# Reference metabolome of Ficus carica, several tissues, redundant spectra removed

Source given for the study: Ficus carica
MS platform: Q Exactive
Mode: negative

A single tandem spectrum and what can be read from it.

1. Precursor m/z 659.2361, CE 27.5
strong (>30%): 659.236 [precursor]
medium (5-30%): 512.169 [C27H28O10-•] 513.175 555.188 [C29H31O11- (loss of C4H8O3)] 600.224 [C31H36O12-•]
weak (<5%): 73.029 [C3H5O2-] 255.233 423.249 441.193 [C25H29O7-] 465.191 467.211 469.226 486.187 496.175 [C27H28O9-•] 497.187 498.152 499.156 509.182 [C28H29O9- (loss of C5H10O5)] 514.185 521.643 524.204 525.217 528.167 536.169 537.167 541.178 556.191 585.195 586.205 601.230 632.217
Best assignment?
Ion formula probably C33H39O14-. Confidence 0.57.
